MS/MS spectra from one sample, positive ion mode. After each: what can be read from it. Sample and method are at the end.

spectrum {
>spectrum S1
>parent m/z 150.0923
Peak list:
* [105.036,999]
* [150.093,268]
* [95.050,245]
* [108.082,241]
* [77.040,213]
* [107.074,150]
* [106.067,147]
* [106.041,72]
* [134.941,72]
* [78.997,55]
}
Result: Losses from the precursor: C2H2O to 108.082, C2H7N to 105.036. Fragment formulas: 108.082 C7H10N+, 105.036 C7H5O+, 95.050 C6H7O+, 77.040 C6H5+. [M+H]+ of C9H11NO; best candidate, uncertain: N,N-dimethylbenzamide, CN(C)C(=O)c1ccccc1. Retention time: 26 s.
Structure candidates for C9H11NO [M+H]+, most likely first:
  N,N-dimethylbenzamide, CN(C)C(=O)c1ccccc1 (65%)
  something else (35%)

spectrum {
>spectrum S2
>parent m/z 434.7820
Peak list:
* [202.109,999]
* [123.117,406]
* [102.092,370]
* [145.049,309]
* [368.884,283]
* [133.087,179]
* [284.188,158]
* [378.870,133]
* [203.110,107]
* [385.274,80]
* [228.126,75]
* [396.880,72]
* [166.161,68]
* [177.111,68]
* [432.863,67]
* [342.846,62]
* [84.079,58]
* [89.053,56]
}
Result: Small ions: 166.161 C11H20N+, 84.079 C5H10N+. No confident formula. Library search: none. Retention time: 177 s.

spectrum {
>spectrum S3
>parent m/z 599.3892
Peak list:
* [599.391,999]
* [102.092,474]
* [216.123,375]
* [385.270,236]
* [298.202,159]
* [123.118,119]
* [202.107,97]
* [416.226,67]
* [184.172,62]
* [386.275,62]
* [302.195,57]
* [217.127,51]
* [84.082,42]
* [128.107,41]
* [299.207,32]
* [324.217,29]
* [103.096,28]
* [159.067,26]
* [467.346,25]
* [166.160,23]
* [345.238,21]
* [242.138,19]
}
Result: Small ions: 123.118 C9H15+, 84.082 C5H10N+. No confident formula. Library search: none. Retention time: 178 s.

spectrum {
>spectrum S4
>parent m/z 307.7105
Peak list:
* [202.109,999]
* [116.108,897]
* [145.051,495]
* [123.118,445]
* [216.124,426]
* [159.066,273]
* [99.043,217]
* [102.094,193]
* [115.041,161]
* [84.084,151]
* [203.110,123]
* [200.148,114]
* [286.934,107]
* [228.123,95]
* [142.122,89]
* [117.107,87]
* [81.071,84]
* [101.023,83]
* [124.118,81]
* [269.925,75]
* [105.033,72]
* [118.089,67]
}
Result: Small ions: 81.071 C6H9+. No confident formula. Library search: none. Retention time: 191 s.

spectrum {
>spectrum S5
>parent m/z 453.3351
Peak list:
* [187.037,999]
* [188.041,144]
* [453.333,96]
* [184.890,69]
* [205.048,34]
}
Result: Best ion formula, uncertain: C28H46NaO3+. Retention time: 606 s.
Structure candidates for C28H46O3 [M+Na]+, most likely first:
  Cc1c(O)cc2c(c1C=O)OC(C)(CCCC(C)CCCC(C)CCCC(C)C)CC2 (11%)
  Cc1cc(O)c(C=O)c2c1OC(C)(CCCC(C)CCCC(C)CCCC(C)C)CC2 (10%)
  CC(=O)c1c(O)ccc2c1OC(C)(CCCC(C)CCCC(C)CCCC(C)C)CC2 (6%)
  CC(=O)c1cc2c(cc1O)OC(C)(CCCC(C)CCCC(C)CCCC(C)C)CC2 (4%)
  something else (69%)

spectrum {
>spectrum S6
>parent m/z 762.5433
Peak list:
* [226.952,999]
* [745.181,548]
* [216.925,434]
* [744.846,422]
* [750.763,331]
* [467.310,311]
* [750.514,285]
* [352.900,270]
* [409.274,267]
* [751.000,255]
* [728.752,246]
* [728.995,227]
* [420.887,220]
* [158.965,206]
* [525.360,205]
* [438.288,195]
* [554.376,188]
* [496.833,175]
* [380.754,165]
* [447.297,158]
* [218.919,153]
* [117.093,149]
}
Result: Small ions: 117.093 C6H13O2+. No confident formula. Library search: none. Retention time: 646 s.

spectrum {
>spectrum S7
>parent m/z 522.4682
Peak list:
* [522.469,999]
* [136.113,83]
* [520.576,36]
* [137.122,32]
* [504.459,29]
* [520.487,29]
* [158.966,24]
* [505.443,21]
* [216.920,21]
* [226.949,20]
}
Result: Losses from the precursor: NH3 to 505.443, H2O to 504.459. Small ions: 136.113 C9H14N+. No confident formula. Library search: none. Retention time: 647 s.

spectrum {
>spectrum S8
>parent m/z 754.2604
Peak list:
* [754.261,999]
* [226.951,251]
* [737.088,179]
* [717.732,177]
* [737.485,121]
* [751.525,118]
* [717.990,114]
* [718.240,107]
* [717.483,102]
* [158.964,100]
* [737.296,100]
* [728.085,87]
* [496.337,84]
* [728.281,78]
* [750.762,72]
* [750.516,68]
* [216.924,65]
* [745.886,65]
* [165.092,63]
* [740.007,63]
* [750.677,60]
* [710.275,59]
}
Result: Losses from the precursor: 2 H2O to 718.240, CO2 to 710.275. No confident formula. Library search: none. Retention time: 686 s.

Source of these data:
MS platform: impact
Study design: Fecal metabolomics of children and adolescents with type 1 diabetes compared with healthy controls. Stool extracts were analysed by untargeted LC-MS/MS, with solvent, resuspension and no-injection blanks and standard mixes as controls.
Sample: method: C18 reverse phase, positive ESI, Bruker Maxis Impact; run type: blank
Dataset: SEED Grants - - Fecal
Tags: GNPS, SEED Grants, Metabolomics, Fecal
Accession: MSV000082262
